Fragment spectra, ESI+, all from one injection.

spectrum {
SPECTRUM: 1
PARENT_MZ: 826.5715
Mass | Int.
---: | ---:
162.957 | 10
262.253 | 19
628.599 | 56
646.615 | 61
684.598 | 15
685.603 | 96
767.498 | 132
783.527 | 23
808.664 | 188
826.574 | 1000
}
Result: Precursor loses C3H9N to 767.498. Tentative composition C47H82NNaO7P+. This ion alone may not settle the call. Retention 468 s.

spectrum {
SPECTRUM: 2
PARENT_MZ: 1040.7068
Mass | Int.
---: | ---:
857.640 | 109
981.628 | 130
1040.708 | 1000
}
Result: A weak lead: PC 54:12, C62H100NO8P, [M+Na]+. Retention 484 s.

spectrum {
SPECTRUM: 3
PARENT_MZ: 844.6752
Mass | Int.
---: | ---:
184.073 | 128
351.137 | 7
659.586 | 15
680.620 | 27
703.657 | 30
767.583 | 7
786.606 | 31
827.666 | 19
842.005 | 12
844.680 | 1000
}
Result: Precursor loses C2H8NO4P to 703.657. Tentative composition C48H95NO8P+. A better scan would help confirm this. Retention 548 s.

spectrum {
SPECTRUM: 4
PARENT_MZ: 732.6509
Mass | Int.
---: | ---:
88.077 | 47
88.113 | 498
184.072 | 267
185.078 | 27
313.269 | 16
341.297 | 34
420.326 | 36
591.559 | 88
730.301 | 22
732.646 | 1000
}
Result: Small ions: 88.113 C5H14N+, 88.077 C4H10NO+. Retention 483 s.

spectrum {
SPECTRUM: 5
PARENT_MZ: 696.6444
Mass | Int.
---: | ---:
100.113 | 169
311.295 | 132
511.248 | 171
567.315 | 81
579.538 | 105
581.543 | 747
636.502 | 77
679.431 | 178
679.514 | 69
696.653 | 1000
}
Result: Tentative composition C43H86NO5+. A better scan would help confirm this. Retention 503 s.

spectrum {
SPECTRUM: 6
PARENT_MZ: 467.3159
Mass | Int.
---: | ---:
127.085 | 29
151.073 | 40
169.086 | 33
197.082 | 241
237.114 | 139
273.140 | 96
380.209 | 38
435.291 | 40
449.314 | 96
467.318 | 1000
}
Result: Precursor loses CH4O to 435.291. Retention 569 s.

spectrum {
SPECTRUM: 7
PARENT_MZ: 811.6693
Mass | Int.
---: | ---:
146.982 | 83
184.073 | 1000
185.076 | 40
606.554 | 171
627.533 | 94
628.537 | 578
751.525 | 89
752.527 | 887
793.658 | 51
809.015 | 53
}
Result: Fragments: 793.658 C47H90N2O5P+, 184.073 C5H15NO4P+. [M+H]+ of SM 42:3;O2, C47H91N2O6P. Retention 447 s.

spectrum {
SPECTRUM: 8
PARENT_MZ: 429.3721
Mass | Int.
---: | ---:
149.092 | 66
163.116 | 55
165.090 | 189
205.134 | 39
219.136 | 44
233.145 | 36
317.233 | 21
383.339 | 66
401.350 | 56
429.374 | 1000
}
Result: Tentative composition C29H49O2+. Retention 416 s.

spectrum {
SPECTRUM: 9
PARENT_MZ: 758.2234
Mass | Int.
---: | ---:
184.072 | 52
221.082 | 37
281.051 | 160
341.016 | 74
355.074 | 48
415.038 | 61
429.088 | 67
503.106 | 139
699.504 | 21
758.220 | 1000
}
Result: Likely siloxane background ion. Retention 516 s.

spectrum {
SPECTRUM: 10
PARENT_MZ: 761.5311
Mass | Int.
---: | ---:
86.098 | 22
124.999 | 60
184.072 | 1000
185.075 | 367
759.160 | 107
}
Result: Likely the lipid SM 38:8;O3 (C43H73N2O7P, [M+H]+). Retention 402 s.

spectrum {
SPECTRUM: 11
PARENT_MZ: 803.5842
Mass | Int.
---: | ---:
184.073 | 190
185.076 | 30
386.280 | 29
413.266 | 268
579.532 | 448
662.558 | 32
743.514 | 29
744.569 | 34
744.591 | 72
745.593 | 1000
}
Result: Tentative composition C46H84KO8+. This ion alone may not settle the call. Retention 438 s.

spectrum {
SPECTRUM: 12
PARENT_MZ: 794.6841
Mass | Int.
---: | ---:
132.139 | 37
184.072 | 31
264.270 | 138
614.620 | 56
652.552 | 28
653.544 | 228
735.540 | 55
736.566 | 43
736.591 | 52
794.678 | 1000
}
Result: Precursor loses C6H12O6 to 614.620. Small ions: 132.139 C7H18NO+. Retention 501 s.

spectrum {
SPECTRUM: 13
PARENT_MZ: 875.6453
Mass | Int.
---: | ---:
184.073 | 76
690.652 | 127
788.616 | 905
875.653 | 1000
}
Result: Tentative composition C50H93NaO8P+. This ion alone may not settle the call. Retention 538 s.

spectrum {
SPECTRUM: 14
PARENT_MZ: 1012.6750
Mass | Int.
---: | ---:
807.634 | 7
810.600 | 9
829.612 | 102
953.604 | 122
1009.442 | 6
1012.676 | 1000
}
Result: Precursor loses C3H9N to 953.604. Tentative composition C60H96NNaO8P+. Retention 466 s.

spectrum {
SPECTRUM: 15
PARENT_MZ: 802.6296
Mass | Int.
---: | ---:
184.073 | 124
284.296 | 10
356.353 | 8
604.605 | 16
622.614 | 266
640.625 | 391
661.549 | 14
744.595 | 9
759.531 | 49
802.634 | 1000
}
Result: Peaks explained: 640.625 C40H82NO4+, 622.614 C40H80NO3+, 184.073 C5H15NO4P+. Ion C45H89NO8P+, likely [M+H]+ of C45H88NO8P; structure open. Retention 470 s.

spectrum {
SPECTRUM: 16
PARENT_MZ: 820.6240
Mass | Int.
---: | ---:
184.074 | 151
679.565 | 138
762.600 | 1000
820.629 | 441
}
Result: Tentative composition C48H87NO7P+. A better scan would help confirm this. Some main peaks are unassigned, so the spectrum may be mixed. Retention 440 s.

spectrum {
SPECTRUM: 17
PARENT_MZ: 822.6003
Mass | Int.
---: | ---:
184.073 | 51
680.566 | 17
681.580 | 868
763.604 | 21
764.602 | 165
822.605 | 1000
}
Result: Precursor loses C2H8NO4P to 681.580. Ion formula C47H85NO8P+; adduct and structure open. Retention 450 s.

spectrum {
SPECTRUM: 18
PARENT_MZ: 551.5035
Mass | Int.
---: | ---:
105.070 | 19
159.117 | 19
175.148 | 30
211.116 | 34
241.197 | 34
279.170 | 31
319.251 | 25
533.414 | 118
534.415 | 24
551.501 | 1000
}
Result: Small ions: 159.117 C12H15+, 105.070 C8H9+. Retention 475 s.

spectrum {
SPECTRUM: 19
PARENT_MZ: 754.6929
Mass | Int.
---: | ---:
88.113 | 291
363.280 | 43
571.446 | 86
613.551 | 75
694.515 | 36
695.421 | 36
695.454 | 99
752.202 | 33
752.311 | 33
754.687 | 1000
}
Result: Ion formula C46H92NO6+; adduct and structure open. A better scan would help confirm this. Retention 547 s.

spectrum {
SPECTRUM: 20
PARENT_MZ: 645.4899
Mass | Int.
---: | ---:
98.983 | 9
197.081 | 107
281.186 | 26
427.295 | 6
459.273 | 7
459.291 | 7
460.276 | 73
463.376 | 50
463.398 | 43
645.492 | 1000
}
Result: Unknown. Retention 570 s.

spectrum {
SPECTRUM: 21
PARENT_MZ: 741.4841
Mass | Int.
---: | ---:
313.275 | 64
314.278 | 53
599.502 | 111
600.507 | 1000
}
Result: Tentative composition C42H71NaO7P+. This ion alone may not settle the call. Retention 384 s.

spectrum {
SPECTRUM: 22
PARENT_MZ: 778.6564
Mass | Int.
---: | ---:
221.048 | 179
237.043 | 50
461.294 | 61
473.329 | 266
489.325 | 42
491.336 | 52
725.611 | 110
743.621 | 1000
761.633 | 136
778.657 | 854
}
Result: Precursor loses NH3 to 761.633, H2O + NH3 to 743.621. Tentative composition C45H89NNaO7+. This ion alone may not settle the call. Retention 572 s.

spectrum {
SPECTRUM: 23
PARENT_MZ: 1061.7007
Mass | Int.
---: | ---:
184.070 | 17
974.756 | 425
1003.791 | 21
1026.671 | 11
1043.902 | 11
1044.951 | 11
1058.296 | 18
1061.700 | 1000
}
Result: Tentative composition C69H98KO6+. Retention 581 s.

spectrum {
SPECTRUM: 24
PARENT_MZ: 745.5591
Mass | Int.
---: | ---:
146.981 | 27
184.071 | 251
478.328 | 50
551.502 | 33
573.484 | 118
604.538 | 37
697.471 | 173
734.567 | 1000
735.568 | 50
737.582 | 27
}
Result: Tentative composition C43H78NaO8+. This ion alone may not settle the call. Some main peaks are unassigned, so the spectrum may be mixed. Retention 401 s.

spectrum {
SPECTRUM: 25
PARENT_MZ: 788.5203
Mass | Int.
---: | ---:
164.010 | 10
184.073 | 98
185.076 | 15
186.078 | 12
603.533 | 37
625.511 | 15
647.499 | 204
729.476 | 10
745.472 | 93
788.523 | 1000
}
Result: Precursor loses C2H8NO4P to 647.499. Tentative composition C43H76NNaO8P+. Retention 389 s.

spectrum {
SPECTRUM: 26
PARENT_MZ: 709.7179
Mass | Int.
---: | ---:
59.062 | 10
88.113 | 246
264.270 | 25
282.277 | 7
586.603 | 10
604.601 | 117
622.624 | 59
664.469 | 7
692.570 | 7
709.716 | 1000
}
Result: Small ions: 88.113 C5H14N+. Candidate ion formulas, none certain: C45H93N2O3+, score 0.21. Retention 506 s.

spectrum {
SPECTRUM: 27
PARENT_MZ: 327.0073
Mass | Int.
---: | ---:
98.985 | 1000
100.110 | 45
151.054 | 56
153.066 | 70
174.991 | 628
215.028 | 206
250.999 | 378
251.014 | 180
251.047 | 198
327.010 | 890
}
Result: Ion C9H19Cl3O4P+, likely [M+H]+ of C9H18Cl3O4P; structure open. Retention 495 s.

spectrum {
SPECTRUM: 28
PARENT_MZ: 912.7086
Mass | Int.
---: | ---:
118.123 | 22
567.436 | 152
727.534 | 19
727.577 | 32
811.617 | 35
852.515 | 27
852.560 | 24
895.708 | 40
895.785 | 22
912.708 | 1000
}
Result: Tentative composition C59H94NO6+. Retention 565 s.

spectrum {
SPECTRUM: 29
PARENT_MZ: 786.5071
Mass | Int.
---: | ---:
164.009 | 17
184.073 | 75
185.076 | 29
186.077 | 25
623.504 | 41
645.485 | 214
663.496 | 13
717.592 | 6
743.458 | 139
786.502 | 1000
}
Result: Precursor loses C2H8NO4P to 645.485. Assigned ions: 743.458 C41H69NaO8P+, 186.077 C8H12NO4+, 164.009 C2H8NNaO4P+. Tentative composition C43H74NNaO8P+. Retention 376 s.

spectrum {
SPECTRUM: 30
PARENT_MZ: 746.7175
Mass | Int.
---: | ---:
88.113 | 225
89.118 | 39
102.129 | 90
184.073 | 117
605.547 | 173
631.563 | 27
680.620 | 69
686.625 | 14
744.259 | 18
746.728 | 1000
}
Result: Small ions: 102.129 C6H16N+, 88.113 C5H14N+. Retention 549 s.

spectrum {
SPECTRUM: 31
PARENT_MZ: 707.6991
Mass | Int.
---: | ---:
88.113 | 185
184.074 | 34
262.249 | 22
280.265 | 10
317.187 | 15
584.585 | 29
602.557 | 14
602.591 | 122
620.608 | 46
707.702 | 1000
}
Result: Small ions: 88.113 C5H14N+. Retention 485 s.

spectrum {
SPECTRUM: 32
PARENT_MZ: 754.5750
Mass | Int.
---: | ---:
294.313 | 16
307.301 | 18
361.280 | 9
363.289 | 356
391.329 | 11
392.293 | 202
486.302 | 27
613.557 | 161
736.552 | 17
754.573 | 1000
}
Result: Precursor loses C2H8NO4P to 613.557. Main product ions: 613.557 C41H73O3+, 486.302 C25H45NO6P+, 363.289 C23H39O3+, 307.301 C21H39O+. A weak lead: PE O-38:4, C43H80NO7P, [M+H]+. Retention 454 s.

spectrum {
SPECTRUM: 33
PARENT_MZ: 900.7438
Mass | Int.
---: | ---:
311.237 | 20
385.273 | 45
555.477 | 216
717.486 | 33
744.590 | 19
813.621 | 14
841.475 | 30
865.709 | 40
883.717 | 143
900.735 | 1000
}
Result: Precursor loses NH3 to 883.717, H2O + NH3 to 865.709. Retention 574 s.

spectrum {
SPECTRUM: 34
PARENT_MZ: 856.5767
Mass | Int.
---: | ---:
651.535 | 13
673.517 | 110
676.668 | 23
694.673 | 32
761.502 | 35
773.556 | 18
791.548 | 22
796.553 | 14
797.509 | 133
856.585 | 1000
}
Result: Precursor loses C3H9N to 797.509, C2H4O2 to 796.553. Ion C48H84NNaO8P+, likely [M+Na]+ of C48H84NO8P; structure open. Retention 504 s.

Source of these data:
Sample origin: Mus musculus
This injection: health: diabetic; material: retina; genotype: db/db; enos background: +/+
Dataset: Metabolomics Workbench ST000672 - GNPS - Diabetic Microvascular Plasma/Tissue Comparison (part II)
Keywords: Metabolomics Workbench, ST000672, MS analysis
